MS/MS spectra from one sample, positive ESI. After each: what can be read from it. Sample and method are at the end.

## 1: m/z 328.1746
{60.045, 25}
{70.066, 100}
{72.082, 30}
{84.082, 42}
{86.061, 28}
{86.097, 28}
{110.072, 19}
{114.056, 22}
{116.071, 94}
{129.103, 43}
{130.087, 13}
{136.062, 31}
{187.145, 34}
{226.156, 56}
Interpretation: Small ions: 136.062 C5H6N5+, 129.103 C6H13N2O+, 116.071 C5H10NO2+, 86.097 C5H12N+, 86.061 C4H8NO+, 84.082 C5H10N+, 72.082 C4H10N+, 70.066 C4H8N+. No confident formula. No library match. It comes off at 544 s.

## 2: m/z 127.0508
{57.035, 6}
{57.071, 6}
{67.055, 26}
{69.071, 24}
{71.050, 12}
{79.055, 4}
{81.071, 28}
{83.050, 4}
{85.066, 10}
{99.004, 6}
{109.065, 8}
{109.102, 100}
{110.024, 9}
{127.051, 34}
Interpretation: Fragments: 110.024 C5H4NO2+, 71.050 C4H7O+, 57.035 C3H5O+. Likely formula C5H6N2O2 ([M+H]+, ion C5H7N2O2+). Some main peaks are unassigned, so the spectrum may be mixed. It comes off at 548 s.

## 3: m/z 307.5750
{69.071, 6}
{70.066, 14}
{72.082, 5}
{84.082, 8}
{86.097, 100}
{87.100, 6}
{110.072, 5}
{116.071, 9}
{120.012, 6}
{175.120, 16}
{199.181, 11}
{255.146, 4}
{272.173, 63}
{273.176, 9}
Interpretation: Small ions: 86.097 C5H12N+, 84.082 C5H10N+, 70.066 C4H8N+, 69.071 C5H9+. No confident formula. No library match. It comes off at 549 s.

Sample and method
Source given for the study: C57BL/6
Instrument: Q-Exactive
Preparation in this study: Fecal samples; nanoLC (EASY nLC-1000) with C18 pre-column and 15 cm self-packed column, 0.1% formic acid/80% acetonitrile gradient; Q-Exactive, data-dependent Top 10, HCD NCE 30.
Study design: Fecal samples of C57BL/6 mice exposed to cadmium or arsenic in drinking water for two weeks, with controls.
Method: nanoLC Q-Exactive positive DDA
Data set: Fecal samples of mice exposed to heavy metals
